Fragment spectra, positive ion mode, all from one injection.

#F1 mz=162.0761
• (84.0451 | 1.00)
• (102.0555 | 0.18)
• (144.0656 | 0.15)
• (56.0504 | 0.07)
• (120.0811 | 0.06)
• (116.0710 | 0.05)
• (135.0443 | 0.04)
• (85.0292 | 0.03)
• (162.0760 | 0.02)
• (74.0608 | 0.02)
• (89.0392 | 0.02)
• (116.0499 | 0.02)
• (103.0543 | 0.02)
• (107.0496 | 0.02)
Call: [M+H]+ of C6H11NO4; best candidate, uncertain: methyl glutamate, COC(=O)C(N)CCC(=O)O. Energy setting: 27.5.
Structure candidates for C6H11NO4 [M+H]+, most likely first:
- methyl glutamate, COC(=O)C(N)CCC(=O)O (59%)
- other (41%)
Annotated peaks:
- 56.0504 C3H6N+ (C3H6O4 lost)
- 84.0451 C4H6NO+ (C2H6O3 lost)
- 102.0555 C4H8NO2+ (C2H4O2 lost)
- 116.0710 C5H10NO2+ (CH2O2 lost)
- 144.0656 C6H10NO3+ (H2O lost)
- 162.0760 C6H12NO4+ precursor

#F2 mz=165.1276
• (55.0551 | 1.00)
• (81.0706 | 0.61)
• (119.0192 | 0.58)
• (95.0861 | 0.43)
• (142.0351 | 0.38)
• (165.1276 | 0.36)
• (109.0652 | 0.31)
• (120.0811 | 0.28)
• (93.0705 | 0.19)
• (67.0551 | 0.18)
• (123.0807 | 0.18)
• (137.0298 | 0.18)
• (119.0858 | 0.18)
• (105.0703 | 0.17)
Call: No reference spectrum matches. No confident formula. Mass differences fit C3H6 to 123.0807, C2H6O to 119.0858, C4H8 to 109.0652. Low-mass fragments fit 123.0807 C8H11O+, 120.0811 C8H10N+, 119.0858 C9H11+, 109.0652 C7H9O+, 105.0703 C8H9+, 95.0861 C7H11+, 93.0705 C7H9+. Possible markers: 120.0811 (phenylalanine immonium). Energy setting: 27.5.

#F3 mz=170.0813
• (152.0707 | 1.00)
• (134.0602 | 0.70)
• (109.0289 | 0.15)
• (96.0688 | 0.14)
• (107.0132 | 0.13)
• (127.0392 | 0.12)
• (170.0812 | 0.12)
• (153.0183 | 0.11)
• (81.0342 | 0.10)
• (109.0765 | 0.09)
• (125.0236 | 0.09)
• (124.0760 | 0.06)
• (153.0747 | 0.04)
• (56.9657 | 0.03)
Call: [M+H]+ of C8H11NO3; best candidate, uncertain: pyridoxine, Cc1ncc(CO)c(CO)c1O. Class: Pyridines and derivatives. Energy setting: 27.5.
Structure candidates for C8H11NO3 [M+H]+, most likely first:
- pyridoxine, Cc1ncc(CO)c(CO)c1O (67%)
- 5,6-bis(hydroxymethyl)-2-methylpyridin-3-ol, Cc1nc(CO)c(CO)cc1O (6%)
- 3,5-bis(hydroxymethyl)-6-methyl-1H-pyridin-2-one, Cc1[nH]c(=O)c(CO)cc1CO (6%)
- other (21%)
Annotated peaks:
- 81.0342 C5H5O+ (C3H7NO2 lost)
- 109.0289 C6H5O2+ (C2H7NO lost)
- 124.0760 C7H10NO+ (CH2O2 lost)
- 125.0236 C6H5O3+ (C2H7N lost)
- 127.0392 C6H7O3+ (C2H5N lost)
- 134.0602 C8H8NO+ (2 H2O lost)
- 152.0707 C8H10NO2+ (H2O lost)
- 170.0812 C8H12NO3+ precursor

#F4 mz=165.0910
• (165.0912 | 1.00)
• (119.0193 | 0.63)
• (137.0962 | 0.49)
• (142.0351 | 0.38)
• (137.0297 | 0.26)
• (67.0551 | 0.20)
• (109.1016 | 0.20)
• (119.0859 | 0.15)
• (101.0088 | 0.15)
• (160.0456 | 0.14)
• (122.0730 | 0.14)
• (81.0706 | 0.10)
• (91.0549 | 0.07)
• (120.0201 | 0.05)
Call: Ion formula C10H13O2+; adduct and structure open. Energy setting: 27.5.

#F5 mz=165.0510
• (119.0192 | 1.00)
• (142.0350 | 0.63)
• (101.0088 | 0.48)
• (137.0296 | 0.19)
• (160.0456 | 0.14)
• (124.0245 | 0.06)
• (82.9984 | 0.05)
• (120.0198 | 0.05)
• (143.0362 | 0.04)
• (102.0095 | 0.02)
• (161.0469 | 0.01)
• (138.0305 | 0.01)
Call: Reads as magnesium adduct ion (MgC6H9N2O2+). Energy setting: 27.5.

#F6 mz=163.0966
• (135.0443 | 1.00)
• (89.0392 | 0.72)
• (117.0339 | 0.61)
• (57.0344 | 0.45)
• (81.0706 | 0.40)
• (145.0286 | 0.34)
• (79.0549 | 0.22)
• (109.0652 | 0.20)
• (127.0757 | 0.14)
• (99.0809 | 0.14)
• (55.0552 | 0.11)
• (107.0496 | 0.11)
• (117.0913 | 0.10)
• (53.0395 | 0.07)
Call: Ion C7H15O4+, likely [M+H]+ of C7H14O4; structure open. Energy setting: 27.5.

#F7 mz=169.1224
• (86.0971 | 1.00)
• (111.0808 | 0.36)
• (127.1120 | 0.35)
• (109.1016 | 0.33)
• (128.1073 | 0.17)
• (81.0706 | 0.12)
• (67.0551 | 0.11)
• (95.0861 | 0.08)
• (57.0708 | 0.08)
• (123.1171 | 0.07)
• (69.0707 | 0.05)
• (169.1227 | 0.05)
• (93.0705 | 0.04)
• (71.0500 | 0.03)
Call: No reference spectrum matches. No confident formula. Mass differences fit C2H2O to 127.1120, C2H4O2 to 109.1016. Low-mass fragments fit 128.1073 C7H14NO+, 127.1120 C8H15O+, 123.1171 C9H15+, 111.0808 C7H11O+, 109.1016 C8H13+, 95.0861 C7H11+. Energy setting: 27.5.

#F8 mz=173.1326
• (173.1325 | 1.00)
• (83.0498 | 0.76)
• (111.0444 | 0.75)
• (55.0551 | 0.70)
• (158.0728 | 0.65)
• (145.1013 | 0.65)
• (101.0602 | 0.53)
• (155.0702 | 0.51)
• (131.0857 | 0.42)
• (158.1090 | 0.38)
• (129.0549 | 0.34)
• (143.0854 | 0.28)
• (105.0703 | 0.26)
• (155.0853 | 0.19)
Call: Ion formula probably C13H17+. This spectrum alone may not be enough to confirm it. Energy setting: 27.5.

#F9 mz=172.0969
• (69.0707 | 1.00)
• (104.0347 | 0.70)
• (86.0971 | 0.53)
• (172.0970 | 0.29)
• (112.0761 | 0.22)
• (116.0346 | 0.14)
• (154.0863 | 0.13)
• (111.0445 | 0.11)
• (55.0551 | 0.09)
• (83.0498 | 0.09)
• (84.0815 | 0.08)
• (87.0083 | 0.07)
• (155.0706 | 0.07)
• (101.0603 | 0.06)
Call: Ion C8H14NO3+, likely [M+H]+ of C8H13NO3; structure open. Energy setting: 27.5.
Annotated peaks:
- 55.0551 C4H7+ (C4H7NO3 lost)
- 69.0707 C5H9+ (C3H5NO3 lost)
- 83.0498 C5H7O+ (C3H7NO2 lost)
- 84.0815 C5H10N+ (C3H4O3 lost)
- 86.0971 C5H12N+ (C3H2O3 lost)
- 87.0083 C3H3O3+ (C5H11N lost)
- 101.0603 C5H9O2+ (C3H5NO lost)
- 104.0347 C3H6NO3+ (C5H8 lost)
- 111.0445 C6H7O2+ (C2H7NO lost)
- 112.0761 C6H10NO+ (C2H4O2 lost)
- 116.0346 C4H6NO3+ (C4H8 lost)
- 154.0863 C8H12NO2+ (H2O lost)
- 155.0706 C8H11O3+ (NH3 lost)
- 172.0970 C8H14NO3+ precursor

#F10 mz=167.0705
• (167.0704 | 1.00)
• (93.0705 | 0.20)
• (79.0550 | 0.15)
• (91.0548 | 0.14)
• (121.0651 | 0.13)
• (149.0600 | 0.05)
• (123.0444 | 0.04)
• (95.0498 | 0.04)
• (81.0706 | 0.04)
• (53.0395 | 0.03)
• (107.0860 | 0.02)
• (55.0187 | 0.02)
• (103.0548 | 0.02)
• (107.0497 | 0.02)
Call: Ion C9H11O3+, likely [M+H]+ of C9H10O3; structure open. Energy setting: 27.5.
Annotated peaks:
- 53.0395 C4H5+ (C5H6O3 lost)
- 55.0187 C3H3O+ (C6H8O2 lost)
- 79.0550 C6H7+ (C3H4O3 lost)
- 81.0706 C6H9+ (C3H2O3 lost)
- 91.0548 C7H7+ (C2H4O3 lost)
- 93.0705 C7H9+ (C2H2O3 lost)
- 95.0498 C6H7O+ (C3H4O2 lost)
- 103.0548 C8H7+ (CH2O2 + H2O lost)
- 107.0497 C7H7O+ (C2H4O2 lost)
- 121.0651 C8H9O+ (CH2O2 lost)
- 123.0444 C7H7O2+ (C2H4O lost)
- 149.0600 C9H9O2+ (H2O lost)
- 167.0704 C9H11O3+ precursor

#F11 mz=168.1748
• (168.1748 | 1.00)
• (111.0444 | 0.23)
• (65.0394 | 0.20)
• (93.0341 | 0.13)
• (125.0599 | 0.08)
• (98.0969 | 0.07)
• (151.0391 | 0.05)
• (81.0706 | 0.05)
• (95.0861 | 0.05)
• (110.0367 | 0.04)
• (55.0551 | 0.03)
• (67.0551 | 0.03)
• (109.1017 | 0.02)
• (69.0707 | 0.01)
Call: Ion C11H22N+, likely [M+H]+ of C11H21N; structure open. Energy setting: 27.5.

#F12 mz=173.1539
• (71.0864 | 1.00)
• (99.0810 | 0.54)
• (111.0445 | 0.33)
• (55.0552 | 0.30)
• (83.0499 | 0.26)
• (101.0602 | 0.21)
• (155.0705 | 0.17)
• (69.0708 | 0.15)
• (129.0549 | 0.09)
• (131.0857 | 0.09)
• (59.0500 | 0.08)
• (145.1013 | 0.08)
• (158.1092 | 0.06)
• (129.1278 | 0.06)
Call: Ion C10H21O2+, likely [M+H]+ of C10H20O2; structure open. Energy setting: 27.5.
Annotated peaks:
- 55.0552 C4H7+ (C6H14O2 lost)
- 59.0500 C3H7O+ (C7H14O lost)
- 69.0708 C5H9+ (C5H12O2 lost)
- 71.0864 C5H11+ (C5H10O2 lost)
- 83.0499 C5H7O+ (C5H14O lost)
- 99.0810 C6H11O+ (C4H10O lost)
- 101.0602 C5H9O2+ (C5H12 lost)
- 129.1278 C8H17O+ (C2H4O lost)

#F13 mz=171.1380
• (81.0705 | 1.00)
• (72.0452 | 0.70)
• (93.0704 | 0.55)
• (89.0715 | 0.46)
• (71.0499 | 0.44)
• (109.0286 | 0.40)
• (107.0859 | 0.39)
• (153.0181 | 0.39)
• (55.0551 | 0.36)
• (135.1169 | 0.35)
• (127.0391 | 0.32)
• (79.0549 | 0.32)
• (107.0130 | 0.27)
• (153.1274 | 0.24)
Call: Ion C10H19O2+, likely [M+H]+ of C10H18O2; structure open. Energy setting: 27.5.
Structure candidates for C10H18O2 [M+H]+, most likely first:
- delta-Decalactone, CCCCCC1CCCC(=O)O1 (10%)
- Linalool oxide pyranoid, trans-(-)-, C=CC1(C)CCC(O)C(C)(C)O1 (4%)
- other (86%)
Annotated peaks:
- 55.0551 C4H7+ (C6H12O2 lost)
- 71.0499 C4H7O+ (C6H12O lost)
- 79.0549 C6H7+ (C4H12O2 lost)
- 81.0705 C6H9+ (C4H10O2 lost)
- 93.0704 C7H9+ (C3H10O2 lost)
- 107.0859 C8H11+ (C2H8O2 lost)
- 135.1169 C10H15+ (2 H2O lost)
- 153.1274 C10H17O+ (H2O lost)

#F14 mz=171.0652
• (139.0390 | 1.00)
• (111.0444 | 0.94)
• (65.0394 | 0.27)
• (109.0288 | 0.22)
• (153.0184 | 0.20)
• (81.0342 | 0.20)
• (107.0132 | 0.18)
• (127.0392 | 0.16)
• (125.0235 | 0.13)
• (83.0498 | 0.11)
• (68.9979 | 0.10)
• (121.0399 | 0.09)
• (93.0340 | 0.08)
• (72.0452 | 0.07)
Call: Ion C8H11O4+, likely [M+H]+ of C8H10O4; structure open. Energy setting: 27.5.
Annotated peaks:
- 65.0394 C5H5+ (C3H6O4 lost)
- 68.9979 C3HO2+ (C5H10O2 lost)
- 81.0342 C5H5O+ (C3H6O3 lost)
- 83.0498 C5H7O+ (C3H4O3 lost)
- 93.0340 C6H5O+ (C2H6O3 lost)
- 109.0288 C6H5O2+ (C2H6O2 lost)
- 111.0444 C6H7O2+ (C2H4O2 lost)
- 125.0235 C6H5O3+ (C2H6O lost)
- 127.0392 C6H7O3+ (C2H4O lost)
- 139.0390 C7H7O3+ (CH4O lost)

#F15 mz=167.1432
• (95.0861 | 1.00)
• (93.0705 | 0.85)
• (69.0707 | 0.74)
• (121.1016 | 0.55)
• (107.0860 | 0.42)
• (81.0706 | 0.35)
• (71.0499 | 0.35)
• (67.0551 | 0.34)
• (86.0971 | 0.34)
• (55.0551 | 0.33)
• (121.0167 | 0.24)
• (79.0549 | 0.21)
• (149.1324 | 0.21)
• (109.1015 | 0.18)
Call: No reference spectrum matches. No confident formula. Mass differences fit H2O to 149.1324, C2H6O to 121.1016. Low-mass fragments fit 149.1324 C11H17+, 121.1016 C9H13+, 109.1015 C8H13+, 107.0860 C8H11+, 95.0861 C7H11+, 93.0705 C7H9+. Energy setting: 27.5.

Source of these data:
Organism listed for the study: Persicaria chinensis
Acquired on: Q Exactive
Dataset: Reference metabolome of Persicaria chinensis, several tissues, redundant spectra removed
